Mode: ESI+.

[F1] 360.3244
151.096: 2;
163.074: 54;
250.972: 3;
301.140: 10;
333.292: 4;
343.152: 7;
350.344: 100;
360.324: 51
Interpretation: Ion formula probably C22H43NNaO+. This scan alone may not settle the call. Much of the strong signal is not assigned to this ion. Eluted at 4.0 min.

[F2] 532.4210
119.085: 12 "C9H11+";
163.076: 28 "C10H11O2+";
259.157: 30 "C16H21NO2+•";
301.143: 18;
303.292: 92;
313.275: 52 "C19H37O3+";
343.150: 13;
350.343: 100 "C23H44NO+";
360.322: 88;
405.383: 12;
423.319: 19;
423.381: 14 "C27H51O3+";
440.277: 26;
440.305: 17;
440.340: 57;
440.480: 42;
497.385: 88 "C29H53O6+ loss of H2O + NH3";
532.424: 53 "precursor"
Interpretation: The ion is C29H58NO7+. Class: Glycerolipids. This scan alone may not settle the call. Eluted at 4.0 min.

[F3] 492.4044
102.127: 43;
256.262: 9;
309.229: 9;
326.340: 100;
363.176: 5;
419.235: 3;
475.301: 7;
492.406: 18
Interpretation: Formula candidates: C30H54NO4+ 0.61. Top candidate: [M+H]+ of C30H53NO4. Assuming C30H54NO4+: assigned ions: 326.340 C21H44NO+, 256.262 C16H34NO+, 102.127 C6H16N+. Eluted at 4.1 min.

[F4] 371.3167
55.059: 5;
57.073: 17;
59.063: 35;
71.086: 15 "C5H11+";
83.050: 8 "C5H7O+";
101.060: 11 "C5H9O2+";
111.045: 20 "C6H7O2+";
111.059: 3;
129.055: 100 "C6H9O3+";
147.066: 61 "C6H11O4+";
241.176: 16;
259.195: 19;
354.343: 4;
371.313: 32 "precursor"
Interpretation: Tentatively Di(2-ethylhexyl) adipate, CCCCC(CC)COC(=O)CCCCC(=O)OCC(CC)CCCC (C22H42O4, [M+H]+). Class: Fatty Acyls. Eluted at 4.2 min.
Possible structures for C22H42O4 [M+H]+ (probability): Di(2-ethylhexyl) adipate, CCCCC(CC)COC(=O)CCCCC(=O)OCC(CC)CCCC (0.57); Dioctyl adipate, CCCCCCCCOC(=O)CCCCC(=O)OCCCCCCCC (0.12); bis(6-methylheptyl) hexanedioate, CC(C)CCCCCOC(=O)CCCCC(=O)OCCCCCC(C)C (0.04); other (0.27)

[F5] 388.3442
57.072: 5;
71.086: 6 "C5H11+";
101.060: 6 "C5H9O2+";
111.044: 13 "C6H7O2+";
129.054: 69 "C6H9O3+";
147.064: 48 "C6H11O4+";
241.179: 22;
259.190: 33 "C14H27O4+ from *OC(=O)CCCCC(=O)OCC(CC)CCCC";
371.316: 100 "C22H43O4+ loss of NH3";
388.345: 7 "precursor"
Interpretation: [M+NH4]+ of C22H42O4, probably Di(2-ethylhexyl) adipate, CCCCC(CC)COC(=O)CCCCC(=O)OCC(CC)CCCC. Class: Fatty Acyls. Eluted at 4.2 min.
Possible structures for C22H42O4 [M+NH4]+ (probability): Di(2-ethylhexyl) adipate, CCCCC(CC)COC(=O)CCCCC(=O)OCC(CC)CCCC (0.85); Dioctyl adipate, CCCCCCCCOC(=O)CCCCC(=O)OCCCCCCCC (0.07); other (0.08)

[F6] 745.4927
163.111: 5 "C11H15O+";
219.174: 98 "C15H23O+";
619.294: 4;
672.398: 3;
677.349: 4;
728.464: 16 "C44H62N3O6+ loss of NH3";
745.491: 100 "precursor"
Interpretation: Tentatively CC(C)(C)c1cc(Cn2c(=O)n(Cc3cc(C(C)(C)C)c(O)c(C(C)(C)C)c3)c(=O)n(Cc3cc(C(C)(C)C)c(O)c(C(C)(C)C)c3)c2=O)ccc1O (C44H61N3O6, [M+NH4]+). Class: Benzene and substituted derivatives. Eluted at 4.2 min.
Possible structures for C44H61N3O6 [M+NH4]+ (probability): CC(C)(C)c1cc(Cn2c(=O)n(Cc3cc(C(C)(C)C)c(O)c(C(C)(C)C)c3)c(=O)n(Cc3cc(C(C)(C)C)c(O)c(C(C)(C)C)c3)c2=O)ccc1O (0.67); other (0.33)

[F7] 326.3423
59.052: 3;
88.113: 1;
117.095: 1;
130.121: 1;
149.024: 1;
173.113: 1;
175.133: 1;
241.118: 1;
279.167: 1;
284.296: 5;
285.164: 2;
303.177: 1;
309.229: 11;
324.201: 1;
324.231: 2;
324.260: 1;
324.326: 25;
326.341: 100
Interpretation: Ion formula probably C21H44NO+. Eluted at 4.3 min.

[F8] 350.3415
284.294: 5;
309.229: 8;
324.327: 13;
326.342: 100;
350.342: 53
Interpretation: Formula candidates: C23H44NO+ 0.86. Top candidate: [M+H]+ of C23H43NO. Assuming C23H44NO+: fragments: 324.327 C21H42NO+, 284.294 C18H38NO+. Eluted at 4.3 min.

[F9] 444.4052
59.063: 7;
135.082: 6;
174.150: 5;
239.237: 6 "C16H31O+";
287.164: 8;
311.298: 4;
312.326: 100 "C20H42NO+";
343.235: 7;
367.251: 7;
367.273: 4;
367.316: 7;
367.364: 8;
399.350: 5;
416.271: 7;
416.320: 15;
427.324: 5;
427.379: 10 "C26H51O4+ loss of NH3";
444.402: 41 "precursor"
Interpretation: Ion formula probably C26H54NO4+. Class: Fatty Acyls. Eluted at 4.3 min.

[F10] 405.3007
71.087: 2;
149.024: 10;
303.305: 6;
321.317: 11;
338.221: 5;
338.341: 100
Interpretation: The ion is C25H41O4+. This scan alone may not settle the call. Much of the strong signal is not assigned to this ion. Eluted at 4.4 min.

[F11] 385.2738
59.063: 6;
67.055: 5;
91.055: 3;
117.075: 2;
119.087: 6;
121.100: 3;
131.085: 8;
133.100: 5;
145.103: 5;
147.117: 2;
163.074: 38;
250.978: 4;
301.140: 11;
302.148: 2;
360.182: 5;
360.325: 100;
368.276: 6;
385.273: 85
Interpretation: Ion formula probably C25H37O3+. This scan alone may not settle the call. Eluted at 4.5 min.

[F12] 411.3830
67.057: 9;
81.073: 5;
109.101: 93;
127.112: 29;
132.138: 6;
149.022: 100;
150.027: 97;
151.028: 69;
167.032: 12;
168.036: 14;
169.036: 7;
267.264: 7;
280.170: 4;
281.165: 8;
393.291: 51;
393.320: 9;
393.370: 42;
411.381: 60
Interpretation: Ion formula probably C26H51O3+. This scan alone may not settle the call. Eluted at 4.5 min.

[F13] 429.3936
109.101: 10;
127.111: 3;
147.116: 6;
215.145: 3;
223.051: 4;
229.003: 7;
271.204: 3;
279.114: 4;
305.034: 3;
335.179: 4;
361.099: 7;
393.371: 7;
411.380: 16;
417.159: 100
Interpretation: Ion formula probably C26H53O4+. Much of the strong signal is not assigned to this ion. Eluted at 4.5 min.

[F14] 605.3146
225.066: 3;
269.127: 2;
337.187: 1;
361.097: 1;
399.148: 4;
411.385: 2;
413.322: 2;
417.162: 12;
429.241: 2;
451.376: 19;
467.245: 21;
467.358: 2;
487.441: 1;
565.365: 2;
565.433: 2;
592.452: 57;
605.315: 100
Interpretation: Ion formula probably C33H51O6P2+. This scan alone may not settle the call. Eluted at 4.6 min.

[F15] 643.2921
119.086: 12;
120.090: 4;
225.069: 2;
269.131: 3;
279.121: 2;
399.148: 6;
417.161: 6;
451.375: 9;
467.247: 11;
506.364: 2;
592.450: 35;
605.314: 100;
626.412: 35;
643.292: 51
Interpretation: Ion formula probably C33H50NaO7P2+. This scan alone may not settle the call. Much of the strong signal is not assigned to this ion. Eluted at 4.6 min.

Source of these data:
Organism or sample type: Mus musculus
Run details: material: retinal tissue; time: 1 year old; genotype: Abca1/Abcg1 double knockout, cone specific
Project: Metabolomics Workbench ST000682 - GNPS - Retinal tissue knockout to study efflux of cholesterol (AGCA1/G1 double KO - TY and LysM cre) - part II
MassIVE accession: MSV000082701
